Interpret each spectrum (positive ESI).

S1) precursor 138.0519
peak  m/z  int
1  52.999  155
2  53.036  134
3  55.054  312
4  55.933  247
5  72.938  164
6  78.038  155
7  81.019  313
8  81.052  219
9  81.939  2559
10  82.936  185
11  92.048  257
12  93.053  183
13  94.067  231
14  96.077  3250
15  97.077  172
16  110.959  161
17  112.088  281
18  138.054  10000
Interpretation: Ion formula probably C7H8NO2+. Elutes at 17 s.

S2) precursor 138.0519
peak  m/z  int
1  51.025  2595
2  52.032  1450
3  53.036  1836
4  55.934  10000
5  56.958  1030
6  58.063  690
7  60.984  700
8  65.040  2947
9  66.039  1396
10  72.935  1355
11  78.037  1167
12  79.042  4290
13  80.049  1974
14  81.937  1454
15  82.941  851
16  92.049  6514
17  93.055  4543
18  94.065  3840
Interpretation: Ion formula probably C5H9NNaO2+. A better scan would help confirm this. Elutes at 11 s.

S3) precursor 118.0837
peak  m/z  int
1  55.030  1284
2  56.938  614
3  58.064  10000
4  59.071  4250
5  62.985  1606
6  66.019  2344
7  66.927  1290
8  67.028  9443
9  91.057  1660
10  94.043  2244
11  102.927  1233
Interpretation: Low-mass fragments fit 58.064 C3H8N+. Elutes at 19 s.

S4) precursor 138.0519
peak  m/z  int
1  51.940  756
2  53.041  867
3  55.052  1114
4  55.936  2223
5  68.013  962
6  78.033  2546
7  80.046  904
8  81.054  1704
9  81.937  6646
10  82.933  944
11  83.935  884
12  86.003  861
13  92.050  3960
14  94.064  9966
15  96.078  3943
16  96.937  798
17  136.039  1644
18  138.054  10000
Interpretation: Low-mass fragments fit 68.013 C3H2NO+. Elutes at 13 s.

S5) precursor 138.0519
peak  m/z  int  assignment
1  51.022  1323  C4H3+ (loss of CH6NNaO2)
2  52.034  2776
3  53.037  1506
4  55.935  9575
5  60.987  1134
6  65.039  4292  C5H5+ (loss of H4NNaO2)
7  66.033  5234  C4H4N+ (loss of CH5NaO2)
8  67.041  1069
9  68.050  1453  C4H6N+ (loss of CH3NaO2)
10  72.937  906
11  77.041  1761
12  78.033  10000
13  79.041  4915
14  81.935  5200
15  92.050  4258
16  93.055  1951
17  94.064  1676  C4H9NNa+ (loss of CO2)
18  106.940  1113
Interpretation: Ion formula probably C5H9NNaO2+. A better scan would help confirm this. Elutes at 17 s.

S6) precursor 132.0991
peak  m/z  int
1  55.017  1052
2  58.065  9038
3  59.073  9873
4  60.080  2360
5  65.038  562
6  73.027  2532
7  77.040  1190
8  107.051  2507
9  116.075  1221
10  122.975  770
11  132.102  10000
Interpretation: Precursor loses C3H9N to 73.027. Low-mass fragments fit 73.027 C3H5O2+, 60.080 C3H10N+, 58.065 C3H8N+. Elutes at 17 s.

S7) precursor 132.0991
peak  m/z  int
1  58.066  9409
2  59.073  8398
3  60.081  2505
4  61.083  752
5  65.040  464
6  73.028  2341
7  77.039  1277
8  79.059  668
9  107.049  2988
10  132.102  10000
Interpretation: Low-mass fragments fit 60.081 C3H10N+, 58.066 C3H8N+. Elutes at 15 s.

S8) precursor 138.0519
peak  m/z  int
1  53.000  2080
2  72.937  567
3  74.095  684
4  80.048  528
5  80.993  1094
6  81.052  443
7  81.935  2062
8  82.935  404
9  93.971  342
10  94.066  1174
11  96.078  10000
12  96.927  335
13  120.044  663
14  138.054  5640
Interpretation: Ion formula probably C7H8NO2+. Some main peaks are unassigned, so the spectrum may be mixed. Elutes at 19 s.

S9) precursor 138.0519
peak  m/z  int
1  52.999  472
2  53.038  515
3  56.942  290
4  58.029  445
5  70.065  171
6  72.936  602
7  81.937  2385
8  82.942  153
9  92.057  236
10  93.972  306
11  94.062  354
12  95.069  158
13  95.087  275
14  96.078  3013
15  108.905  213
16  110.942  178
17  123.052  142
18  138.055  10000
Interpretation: Precursor loses CO2 to 94.062. Low-mass fragments fit 70.065 C4H8N+, 58.029 C2H4NO+. Elutes at 13 s.

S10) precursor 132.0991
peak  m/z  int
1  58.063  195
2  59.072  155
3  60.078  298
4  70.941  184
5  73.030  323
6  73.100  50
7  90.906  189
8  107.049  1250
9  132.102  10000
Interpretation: Ion formula probably C6H14NO2+. Elutes at 16 s.

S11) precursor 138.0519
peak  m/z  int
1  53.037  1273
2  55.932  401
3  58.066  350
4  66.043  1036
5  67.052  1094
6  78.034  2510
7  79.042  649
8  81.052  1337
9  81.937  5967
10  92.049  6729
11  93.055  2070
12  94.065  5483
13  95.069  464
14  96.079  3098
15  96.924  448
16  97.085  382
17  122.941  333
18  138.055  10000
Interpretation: Low-mass fragments fit 58.066 C3H8N+. Elutes at 17 s.

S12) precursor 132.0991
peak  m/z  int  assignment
1  51.022  2375  C4H3+ (loss of C2H11NO2)
2  52.024  863
3  55.016  648  C3H3O+ (loss of C3H11NO)
4  58.065  10000  C3H8N+ (loss of C3H6O2)
5  59.067  583
6  65.038  765  C5H5+ (loss of CH9NO2)
7  67.041  507
8  68.044  580
9  77.037  6650
Interpretation: Ion C6H14NO2+, likely [M+H]+ of C6H13NO2; structure open. Elutes at 19 s.
Structure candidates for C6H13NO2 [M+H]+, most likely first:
Alanine betaine, CC(C(=O)[O-])[N+](C)(C)C, p=10%
something else, p=90%

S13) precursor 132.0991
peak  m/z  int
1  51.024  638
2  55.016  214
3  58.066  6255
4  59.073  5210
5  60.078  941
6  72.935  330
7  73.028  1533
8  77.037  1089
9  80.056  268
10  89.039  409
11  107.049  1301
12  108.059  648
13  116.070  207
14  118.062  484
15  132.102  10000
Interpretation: Low-mass fragments fit 58.066 C3H8N+. Elutes at 4 s.

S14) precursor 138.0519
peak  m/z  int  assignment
1  51.022  2299  C4H3+ (loss of CH6NNaO2)
2  52.030  3313
3  54.042  1843
4  55.935  7651
5  60.986  3555
6  63.021  2319
7  65.039  6997  C5H5+ (loss of H4NNaO2)
8  66.035  2979  C4H4N+ (loss of CH5NaO2)
9  66.045  2039
10  67.055  3315  C5H7+ (loss of H2NNaO2)
11  72.940  1755
12  78.033  7842  C5H4N+ (loss of H5NaO2)
13  79.041  10000
14  80.051  3320  C5H6N+ (loss of H3NaO2)
15  81.938  4402
16  92.049  8081
17  93.060  6890
18  94.065  2783
Interpretation: Ion formula probably C5H9NNaO2+. A better scan would help confirm this. Elutes at 15 s.

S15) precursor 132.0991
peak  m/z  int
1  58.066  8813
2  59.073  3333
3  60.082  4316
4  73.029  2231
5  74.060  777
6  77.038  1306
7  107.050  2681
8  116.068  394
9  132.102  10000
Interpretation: Low-mass fragments fit 74.060 C3H8NO+. Elutes at 6 s.

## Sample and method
Organism or sample type: Antarctic bacteria
Acquired on: Agilent QTOF
Study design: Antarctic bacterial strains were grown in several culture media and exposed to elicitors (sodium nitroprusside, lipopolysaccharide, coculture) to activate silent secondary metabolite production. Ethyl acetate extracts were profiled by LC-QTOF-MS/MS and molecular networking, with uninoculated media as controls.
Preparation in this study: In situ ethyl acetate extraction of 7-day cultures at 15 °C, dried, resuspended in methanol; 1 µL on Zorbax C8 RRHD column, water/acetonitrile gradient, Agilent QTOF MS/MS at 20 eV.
Treatment: untreated control
Medium: GYA
Study: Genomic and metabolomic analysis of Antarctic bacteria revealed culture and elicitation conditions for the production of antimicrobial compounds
Tags: Metabolome, Antarctic, Bacteria
MassIVE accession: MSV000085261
